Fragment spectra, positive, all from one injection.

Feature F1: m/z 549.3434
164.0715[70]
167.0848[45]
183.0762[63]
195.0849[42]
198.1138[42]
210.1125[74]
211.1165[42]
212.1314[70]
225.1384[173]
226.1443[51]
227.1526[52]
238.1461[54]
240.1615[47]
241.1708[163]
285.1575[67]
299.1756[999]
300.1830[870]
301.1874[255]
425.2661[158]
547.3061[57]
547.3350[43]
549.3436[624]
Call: Ion C32H45N4O4+, likely [M+H]+ of C32H44N4O4; structure open. Likely class: Tetrapyrroles and derivatives. A better scan would help confirm this. Estimated probability 0.89. Retention time: 184 s.
Annotated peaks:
  549.3436: precursor
  425.2661: C25H35N3O3+•
  300.1830: C18H24N2O2+•
  299.1756: C18H23N2O2+
  241.1708: C16H21N2+
  225.1384: C15H17N2+
  210.1125: C11H16NO3+
  183.0762: C8H11N2O3+
  167.0848: C13H11+
  164.0715: C9H10NO2+

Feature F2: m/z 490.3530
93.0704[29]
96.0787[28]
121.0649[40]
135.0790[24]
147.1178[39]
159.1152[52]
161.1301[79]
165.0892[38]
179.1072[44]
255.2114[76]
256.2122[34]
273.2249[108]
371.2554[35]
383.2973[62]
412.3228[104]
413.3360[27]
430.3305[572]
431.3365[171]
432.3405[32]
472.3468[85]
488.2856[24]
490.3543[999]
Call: Ion C29H48NO5+, likely [M+H]+ of C29H47NO5; structure open. Likely class: Steroids and steroid derivatives. A better scan would help confirm this. Estimated probability 0.89. Retention time: 185 s.
Annotated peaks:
  490.3543: precursor
  430.3305: C27H44NO3+ (loss of C2H4O2)
  255.2114: C19H27+
  179.1072: C11H15O2+
  147.1178: C11H15+
  121.0649: C8H9O+
  93.0704: C7H9+

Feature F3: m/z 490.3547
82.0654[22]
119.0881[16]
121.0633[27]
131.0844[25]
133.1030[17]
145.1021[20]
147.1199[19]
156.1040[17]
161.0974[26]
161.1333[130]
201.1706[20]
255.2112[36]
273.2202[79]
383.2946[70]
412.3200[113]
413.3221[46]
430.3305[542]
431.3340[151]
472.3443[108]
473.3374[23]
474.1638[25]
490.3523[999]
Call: Composition C29H48NO5+; not identified further. A better scan would help confirm this. Estimated probability 0.91. Retention time: 186 s.
Annotated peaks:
  490.3523: precursor
  430.3305: C27H44NO3+ (loss of C2H4O2)
  412.3200: C27H42NO2+ (loss of C2H6O3)
  383.2946: C26H39O2+ (loss of C3H9NO3)
  273.2202: C19H29O+
  255.2112: C19H27+
  161.1333: C12H17+
  82.0654: C5H8N+

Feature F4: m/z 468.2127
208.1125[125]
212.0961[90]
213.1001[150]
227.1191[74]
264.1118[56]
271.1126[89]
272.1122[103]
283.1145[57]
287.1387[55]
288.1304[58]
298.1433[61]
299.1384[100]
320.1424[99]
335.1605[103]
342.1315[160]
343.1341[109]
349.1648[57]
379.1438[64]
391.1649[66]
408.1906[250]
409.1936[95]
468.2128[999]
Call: Tentative composition C25H30N3O6+. Estimated probability 0.81. Retention time: 187 s.
Annotated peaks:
  468.2128: precursor
  408.1906: C23H26N3O4+ (loss of C2H4O2)
  391.1649: C23H23N2O4+ (loss of C2H7NO2)
  379.1438: C25H19N2O2+ (loss of H11NO4)
  349.1648: C19H25O6+ (loss of C6H5N3)
  343.1341: C23H19O3+ (loss of C2H11N3O3)
  335.1605: C17H23N2O5+ (loss of C8H7NO)
  320.1424: C24H18N+ (loss of CH12N2O6)
  299.1384: C17H19N2O3+ (loss of C8H11NO3)
  298.1433: C18H20NO3+ (loss of C7H10N2O3)
  288.1304: C12H20N2O6+•
  287.1387: C16H19N2O3+ (loss of C9H11NO3)
  272.1122: C12H18NO6+ (loss of C13H12N2)
  271.1126: C20H15O+ (loss of C5H15N3O5)
  213.1001: C10H15NO4+•
  208.1125: C15H14N+

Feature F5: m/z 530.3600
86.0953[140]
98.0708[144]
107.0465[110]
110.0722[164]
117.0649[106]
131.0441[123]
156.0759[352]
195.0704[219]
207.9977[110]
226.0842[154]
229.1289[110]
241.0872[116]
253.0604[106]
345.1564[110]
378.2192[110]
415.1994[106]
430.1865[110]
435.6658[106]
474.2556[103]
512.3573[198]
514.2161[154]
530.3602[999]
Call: Tentative composition C30H48N3O5+. A better scan would help confirm this. Retention time: 188 s.

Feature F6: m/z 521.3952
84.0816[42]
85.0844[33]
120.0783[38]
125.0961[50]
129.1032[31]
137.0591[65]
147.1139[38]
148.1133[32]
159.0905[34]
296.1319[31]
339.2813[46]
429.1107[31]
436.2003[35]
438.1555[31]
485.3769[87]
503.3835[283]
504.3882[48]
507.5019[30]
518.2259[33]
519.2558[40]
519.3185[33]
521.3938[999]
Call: Ion C30H53N2O5+, likely [M+H]+ of C30H52N2O5; structure open. Retention time: 189 s.

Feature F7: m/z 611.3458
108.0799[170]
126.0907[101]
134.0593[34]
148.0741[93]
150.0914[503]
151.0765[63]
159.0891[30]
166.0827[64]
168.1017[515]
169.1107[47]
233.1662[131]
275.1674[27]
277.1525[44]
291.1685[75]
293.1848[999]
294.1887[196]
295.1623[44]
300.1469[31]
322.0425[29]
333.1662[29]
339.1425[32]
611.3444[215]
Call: Tentative composition C33H47N4O7+. A better scan would help confirm this. Estimated probability 0.68. Retention time: 189 s.
Annotated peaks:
  611.3444: precursor
  293.1848: C16H25N2O3+
  168.1017: C9H14NO2+
  166.0827: C4H12N3O4+
  150.0914: C9H12NO+
  126.0907: C7H12NO+
  108.0799: C7H10N+

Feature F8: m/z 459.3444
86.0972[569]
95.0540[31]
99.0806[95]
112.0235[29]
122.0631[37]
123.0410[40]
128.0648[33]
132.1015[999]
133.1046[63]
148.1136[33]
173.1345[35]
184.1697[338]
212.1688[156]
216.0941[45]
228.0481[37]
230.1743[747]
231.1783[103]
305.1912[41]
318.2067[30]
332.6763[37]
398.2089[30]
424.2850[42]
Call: The ion at 230.1743 would be the monomer if this is a proton-bound dimer. By mass alone: 132.1015 C6H14NO2+, 99.0806 C6H11O+. No formula scored well. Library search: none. Retention time: 191 s.

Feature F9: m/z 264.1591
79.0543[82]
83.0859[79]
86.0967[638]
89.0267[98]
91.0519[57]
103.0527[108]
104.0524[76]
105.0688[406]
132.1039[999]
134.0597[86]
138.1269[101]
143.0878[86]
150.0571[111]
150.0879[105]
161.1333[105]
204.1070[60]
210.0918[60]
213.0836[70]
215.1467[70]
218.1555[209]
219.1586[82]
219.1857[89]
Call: Composition C15H22NO3+; not identified further. A better scan would help confirm this. Retention time: 192 s.

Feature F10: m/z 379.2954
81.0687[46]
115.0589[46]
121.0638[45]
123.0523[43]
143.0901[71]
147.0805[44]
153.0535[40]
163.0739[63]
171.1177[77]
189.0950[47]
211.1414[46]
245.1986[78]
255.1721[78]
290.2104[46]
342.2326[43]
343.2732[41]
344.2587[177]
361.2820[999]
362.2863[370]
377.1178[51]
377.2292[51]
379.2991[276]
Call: Tentative composition C22H39N2O3+. Retention time: 194 s.

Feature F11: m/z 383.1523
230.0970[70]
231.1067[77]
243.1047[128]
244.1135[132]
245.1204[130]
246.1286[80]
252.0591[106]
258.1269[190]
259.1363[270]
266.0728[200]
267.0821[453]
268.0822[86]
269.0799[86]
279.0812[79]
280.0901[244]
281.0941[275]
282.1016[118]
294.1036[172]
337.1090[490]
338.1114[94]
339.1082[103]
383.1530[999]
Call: Ion C22H24ClN2O2+, likely [M+H]+ of C22H23ClN2O2; structure open. Retention time: 199 s.

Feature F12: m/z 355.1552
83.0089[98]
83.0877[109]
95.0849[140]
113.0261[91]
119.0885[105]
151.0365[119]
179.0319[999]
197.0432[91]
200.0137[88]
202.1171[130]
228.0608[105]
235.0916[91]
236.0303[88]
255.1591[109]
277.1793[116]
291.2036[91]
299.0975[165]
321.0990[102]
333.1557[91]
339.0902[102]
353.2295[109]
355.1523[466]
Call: Tentative composition C21H23O5+. Some main peaks are unassigned, so the spectrum may be mixed. Retention time: 200 s.

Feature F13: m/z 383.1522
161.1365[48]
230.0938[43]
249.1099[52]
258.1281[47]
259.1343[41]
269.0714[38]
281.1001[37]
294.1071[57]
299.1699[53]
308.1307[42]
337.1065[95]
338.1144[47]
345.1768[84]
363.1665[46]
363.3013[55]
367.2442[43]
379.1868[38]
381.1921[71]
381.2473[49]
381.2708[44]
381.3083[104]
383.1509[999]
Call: Ion C22H24ClN2O2+, likely [M+H]+ of C22H23ClN2O2; structure open. Retention time: 201 s.

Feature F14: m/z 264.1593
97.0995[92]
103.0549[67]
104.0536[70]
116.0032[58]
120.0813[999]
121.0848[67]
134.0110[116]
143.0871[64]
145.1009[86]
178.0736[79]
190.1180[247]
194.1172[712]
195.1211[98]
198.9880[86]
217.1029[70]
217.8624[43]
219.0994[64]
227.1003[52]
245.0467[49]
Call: Ion C15H22NO3+, likely [M+H]+ of C15H21NO3; structure open. A better scan would help confirm this. Estimated probability 0.85. Retention time: 203 s.
Annotated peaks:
  194.1172: C11H16NO2+ (loss of C4H6O)
  145.1009: C11H13+ (loss of C4H9NO3)
  120.0813: C8H10N+ (loss of C7H12O3)
  103.0549: C8H7+ (loss of C7H15NO3)

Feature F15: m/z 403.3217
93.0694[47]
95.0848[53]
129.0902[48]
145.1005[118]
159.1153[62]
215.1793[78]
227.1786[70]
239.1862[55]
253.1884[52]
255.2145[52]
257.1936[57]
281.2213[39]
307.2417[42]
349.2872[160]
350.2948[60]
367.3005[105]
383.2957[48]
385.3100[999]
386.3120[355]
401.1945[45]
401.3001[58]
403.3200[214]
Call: Tentatively CC(CCC(O)CCO)C1CCC2C3C(O)CC4CC(O)CCC4(C)C3CC(O)C12C or a related isomer (C26H46O5, [M+H-2H2O]+). Likely class: Steroids and steroid derivatives. Estimated probability 0.63. Retention time: 204 s.
Annotated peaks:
  403.3200: precursor
  385.3100: C26H41O2+ (loss of H2O)
  367.3005: C26H39O+ (loss of 2 H2O)
  307.2417: C23H31+ (loss of C3H12O3)
  227.1786: C17H23+ (loss of C9H20O3)
  215.1793: C16H23+ (loss of C10H20O3)
  145.1005: C11H13+
  129.0902: C7H13O2+
  95.0848: C7H11+
  93.0694: C7H9+

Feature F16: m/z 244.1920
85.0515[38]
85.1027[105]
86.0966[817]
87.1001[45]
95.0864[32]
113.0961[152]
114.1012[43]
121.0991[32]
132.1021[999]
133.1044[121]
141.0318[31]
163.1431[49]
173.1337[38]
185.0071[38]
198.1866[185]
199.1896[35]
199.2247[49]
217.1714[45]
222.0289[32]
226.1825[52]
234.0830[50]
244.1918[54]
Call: Neutral losses: CH2O2 to 198.1866. By mass alone: 132.1021 C6H14NO2+, 113.0961 C7H13O+, 86.0966 C5H12N+. No formula scored well. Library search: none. Retention time: 206 s.

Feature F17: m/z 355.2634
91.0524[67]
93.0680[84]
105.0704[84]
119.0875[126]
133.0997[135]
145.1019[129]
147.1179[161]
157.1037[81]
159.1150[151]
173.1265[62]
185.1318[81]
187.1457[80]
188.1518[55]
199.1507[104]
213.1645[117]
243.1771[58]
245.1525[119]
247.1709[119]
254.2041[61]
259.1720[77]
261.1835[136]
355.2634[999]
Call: Composition C24H35O2+; not identified further. Retention time: 209 s.

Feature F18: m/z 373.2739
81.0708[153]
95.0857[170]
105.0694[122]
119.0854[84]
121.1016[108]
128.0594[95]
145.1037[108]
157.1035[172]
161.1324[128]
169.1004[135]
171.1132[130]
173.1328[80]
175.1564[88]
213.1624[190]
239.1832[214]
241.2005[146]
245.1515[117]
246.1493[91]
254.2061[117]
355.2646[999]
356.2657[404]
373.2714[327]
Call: Composition C24H37O3+; not identified further. Retention time: 210 s.

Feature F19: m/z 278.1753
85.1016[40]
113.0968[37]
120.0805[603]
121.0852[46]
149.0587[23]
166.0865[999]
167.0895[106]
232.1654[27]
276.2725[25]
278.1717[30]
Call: [M+H]+ of C16H23NO3; best candidate, uncertain: Phe-C7:0, CCCCCCC(=O)NC(Cc1ccccc1)C(=O)O. Likely class: Carboxylic acids and derivatives. Estimated probability 0.54. Retention time: 212 s.
Candidates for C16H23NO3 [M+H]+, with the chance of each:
  Phe-C7:0, CCCCCCC(=O)NC(Cc1ccccc1)C(=O)O 54%
  other 46%
Annotated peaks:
  278.1717: precursor
  166.0865: C9H12NO2+ (loss of C7H12O)
  120.0805: C8H10N+ (loss of C8H14O3)
  85.1016: C6H13+ (loss of C10H11NO3)

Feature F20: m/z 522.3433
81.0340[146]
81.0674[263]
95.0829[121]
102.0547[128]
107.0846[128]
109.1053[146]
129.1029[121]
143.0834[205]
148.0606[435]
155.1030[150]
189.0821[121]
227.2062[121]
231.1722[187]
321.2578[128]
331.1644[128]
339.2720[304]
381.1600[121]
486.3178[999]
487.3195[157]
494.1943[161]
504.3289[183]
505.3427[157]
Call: Composition C29H48NO7+; not identified further. Retention time: 212 s.

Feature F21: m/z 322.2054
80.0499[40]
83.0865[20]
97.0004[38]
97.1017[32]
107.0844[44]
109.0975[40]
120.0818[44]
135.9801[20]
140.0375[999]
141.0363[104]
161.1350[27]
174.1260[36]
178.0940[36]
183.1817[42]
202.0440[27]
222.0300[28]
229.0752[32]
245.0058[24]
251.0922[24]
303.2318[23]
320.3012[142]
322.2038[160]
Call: Tentative composition C15H32NO4S+. Estimated probability 0.56. Retention time: 216 s.
Candidates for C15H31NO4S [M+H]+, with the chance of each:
  2-[dodecanoyl(methyl)amino]ethanesulfonic acid, CCCCCCCCCCCC(=O)N(C)CCS(=O)(=O)O 19%
  3-(dodecanoylamino)propane-1-sulfonic acid, CCCCCCCCCCCC(=O)NCCCS(=O)(=O)O 7%
  other 74%
Annotated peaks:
  322.2038: precursor
  141.0363: C7H9OS+ (loss of C8H23NO3)
  140.0375: C3H10NO3S+ (loss of C12H22O)

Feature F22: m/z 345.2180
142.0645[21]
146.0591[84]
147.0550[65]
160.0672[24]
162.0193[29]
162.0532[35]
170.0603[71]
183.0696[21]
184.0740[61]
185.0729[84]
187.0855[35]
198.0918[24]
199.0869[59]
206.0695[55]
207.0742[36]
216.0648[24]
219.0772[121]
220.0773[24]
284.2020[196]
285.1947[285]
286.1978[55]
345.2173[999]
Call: Ion C20H29N2O3+, likely [M+H]+ of C20H28N2O3; structure open. Retention time: 217 s.

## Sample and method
Species: Homo sapiens
MS platform: maXis
Method: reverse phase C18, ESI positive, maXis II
Material: feces
Extract: methanol-water (1:1)
Clinical group: healthy
Project: twin study
Keywords: fecal, NAFLD, twins
